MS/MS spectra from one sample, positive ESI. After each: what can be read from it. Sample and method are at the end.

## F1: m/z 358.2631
81.073: 13
85.029: 10 C4H5O2+
95.086: 14 C7H11+
105.035: 76 C7H5O+
106.038: 9
121.067: 8
137.134: 18 C10H17+
155.145: 7 C10H19O+
163.078: 100 C10H11O2+
164.082: 7
197.013: 6
215.028: 9
267.059: 5
358.263: 19 C19H36NO5+ precursor
Best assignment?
Composition C19H36NO5+; not identified further. This scan alone may not settle the call. Estimated probability 0.94. Elutes at 280 s.

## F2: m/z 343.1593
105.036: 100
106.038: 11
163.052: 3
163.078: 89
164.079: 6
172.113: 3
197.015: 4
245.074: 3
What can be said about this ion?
Best ion formula, uncertain: C20H24ClN2O+. This scan alone may not settle the call. Estimated probability 0.64. Elutes at 291 s.

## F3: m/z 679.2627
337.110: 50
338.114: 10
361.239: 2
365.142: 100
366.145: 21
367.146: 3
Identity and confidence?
Tentative formulas, best first: C33H43O15+ (score 0.31, explains 93%). Elutes at 365 s.

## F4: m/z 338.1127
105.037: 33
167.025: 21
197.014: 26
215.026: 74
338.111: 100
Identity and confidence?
Best ion formula, uncertain: C18H18NaO5+. The selected precursor is its M+1 isotope peak. Elutes at 283 s.

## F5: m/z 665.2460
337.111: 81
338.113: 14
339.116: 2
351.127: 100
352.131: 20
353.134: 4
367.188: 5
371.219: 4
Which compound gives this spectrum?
Tentative formulas, best first: C32H41O15+ (score 0.41, explains 100%). Elutes at 382 s.

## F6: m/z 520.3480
86.098: 9 C5H12N+
104.110: 26
105.036: 4
125.002: 7 C2H6O4P+
149.063: 12
163.080: 4
184.077: 100 C12H10NO+
185.081: 7
197.014: 4
337.118: 5
337.283: 4
369.202: 7 C16H34O7P+
503.335: 4
520.348: 25
Best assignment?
Ion C26H51NO7P+, likely [M+H]+ of C26H50NO7P; structure open. Likely class: Glycerophospholipids. Estimated probability 0.94. Elutes at 379 s.

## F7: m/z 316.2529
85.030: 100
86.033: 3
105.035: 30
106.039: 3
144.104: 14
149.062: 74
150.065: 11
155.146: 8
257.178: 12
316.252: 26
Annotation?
Mass differences fit C3H9N to 257.178. By mass alone: 85.030 C4H5O2+. Elutes at 299 s.

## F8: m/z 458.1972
86.101: 5
105.035: 8
105.069: 5 C8H9+
149.062: 12
213.069: 7
227.082: 8 C13H11N2O2+
229.065: 6
247.089: 5
255.081: 20 C11H15N2O3S+
269.108: 9
279.083: 7
281.033: 5
281.093: 22
287.118: 10 C10H23O7S+
291.081: 33
299.107: 13
300.110: 5
309.091: 100 C14H17N2O4S+
310.098: 21
327.107: 20 C19H19O3S+
328.106: 8
351.185: 12
369.198: 18
387.210: 25 C18H31N2O7+ (C2HNS lost)
394.177: 7
412.192: 12 C19H30N3O5S+ (CH2O2 lost)
440.182: 18 C20H30N3O6S+ (H2O lost)
441.186: 6
458.198: 17 C20H32N3O7S+ precursor
Best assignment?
Best ion formula, uncertain: C20H32N3O7S+. Estimated probability 0.57. Elutes at 280 s.
Possible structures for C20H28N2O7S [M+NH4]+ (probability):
  CC(O)C1C(=O)N2C(C(=O)OCOC(=O)C(C)(C)C)=C(SC3CNC(=O)C3)C(C)C12 (0.30)
  not listed (0.70)

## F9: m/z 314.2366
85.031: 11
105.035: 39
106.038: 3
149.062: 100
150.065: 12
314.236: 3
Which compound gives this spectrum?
Best ion formula, uncertain: C17H32NO4+. This scan alone may not settle the call. Much of the strong signal is not assigned to this ion. Elutes at 281 s.

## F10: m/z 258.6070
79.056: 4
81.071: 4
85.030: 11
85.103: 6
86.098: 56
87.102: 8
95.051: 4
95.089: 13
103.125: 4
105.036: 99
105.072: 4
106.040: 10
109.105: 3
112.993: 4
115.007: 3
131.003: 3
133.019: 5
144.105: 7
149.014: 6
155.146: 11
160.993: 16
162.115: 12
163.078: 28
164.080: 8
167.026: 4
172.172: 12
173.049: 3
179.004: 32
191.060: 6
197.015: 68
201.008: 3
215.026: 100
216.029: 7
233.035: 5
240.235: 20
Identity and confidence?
Not annotated. Elutes at 278 s.

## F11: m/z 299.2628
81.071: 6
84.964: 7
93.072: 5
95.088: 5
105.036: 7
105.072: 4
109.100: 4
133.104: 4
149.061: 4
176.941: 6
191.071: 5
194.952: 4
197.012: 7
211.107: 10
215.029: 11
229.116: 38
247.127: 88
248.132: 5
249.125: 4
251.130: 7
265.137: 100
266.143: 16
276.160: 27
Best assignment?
By mass alone: 93.072 C7H9+, 81.071 C6H9+. Elutes at 366 s.

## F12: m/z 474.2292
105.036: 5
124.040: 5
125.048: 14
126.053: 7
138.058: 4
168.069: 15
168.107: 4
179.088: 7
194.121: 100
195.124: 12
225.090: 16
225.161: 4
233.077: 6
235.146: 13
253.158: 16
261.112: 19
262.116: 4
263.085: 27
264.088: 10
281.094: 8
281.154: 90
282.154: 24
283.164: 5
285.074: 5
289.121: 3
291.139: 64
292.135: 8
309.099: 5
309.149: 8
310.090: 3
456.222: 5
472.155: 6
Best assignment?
Tentative formulas, best first: C24H37NNaO5S+ (score 0.13, explains 97%). Elutes at 286 s.

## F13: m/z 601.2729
261.114: 4
285.125: 7
299.144: 100 C22H19O+
300.147: 21
301.119: 2
301.151: 3
303.139: 5 C21H19O2+
337.112: 2
342.183: 4
365.141: 14
366.143: 3
407.067: 8 C19H11N4O7+
Identity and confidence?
Ion C33H37N4O7+, likely [M+H]+ of C33H36N4O7; structure open. Likely class: Tetrapyrroles and derivatives. Estimated probability 0.73. Elutes at 306 s.
Possible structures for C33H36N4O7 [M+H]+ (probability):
  C=CC1=C(C)C(=Cc2[nH]c(Cc3[nH]c(C=C4NC(=O)C(C)=C4C=C)c(C)c3CCC(=O)O)c(CCC(=O)O)c2C)[NH+]([O-])C1=O (0.10)
  C=CC1=C(C)C(=Cc2[nH]c(Cc3[nH]c(C=C4NC(=O)C(C)=C4C4CO4)c(C)c3CCC(=O)O)c(CCC(=O)O)c2C)NC1=O (in silico) (0.07)
  C=CC1=C(C)C(=O)NC1=Cc1[nH]c(Cc2[nH]c(C=C3NC(=O)C(C4CO4)=C3C)c(C)c2CCC(=O)O)c(CCC(=O)O)c1C (in silico) (0.03)
  not listed (0.80)

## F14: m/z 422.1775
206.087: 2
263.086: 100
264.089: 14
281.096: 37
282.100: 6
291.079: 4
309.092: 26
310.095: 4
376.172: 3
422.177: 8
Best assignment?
Tentative formulas, best first: C21H29NO6P+ (score 0.17, explains 95%). Elutes at 325 s.

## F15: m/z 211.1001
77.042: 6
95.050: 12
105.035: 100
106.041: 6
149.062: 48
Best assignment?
Tentative formulas, best first: C8H19O4S+ (score 0.64, explains 100%). Top candidate: [M+H]+ of C8H18O4S. Under C8H19O4S+: fragments: 149.062 C6H13O2S+, 95.050 C6H7O+, 77.042 C3H9S+. Elutes at 295 s.

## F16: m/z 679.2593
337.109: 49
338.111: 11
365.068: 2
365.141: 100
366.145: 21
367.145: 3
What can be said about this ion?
Tentative formulas, best first: C33H43O15+ (score 0.47, explains 100%); C31H44NaO15+ (score 0.10, explains 100%). Elutes at 300 s.

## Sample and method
Species: Homo sapiens
Instrument: maXis
Preparation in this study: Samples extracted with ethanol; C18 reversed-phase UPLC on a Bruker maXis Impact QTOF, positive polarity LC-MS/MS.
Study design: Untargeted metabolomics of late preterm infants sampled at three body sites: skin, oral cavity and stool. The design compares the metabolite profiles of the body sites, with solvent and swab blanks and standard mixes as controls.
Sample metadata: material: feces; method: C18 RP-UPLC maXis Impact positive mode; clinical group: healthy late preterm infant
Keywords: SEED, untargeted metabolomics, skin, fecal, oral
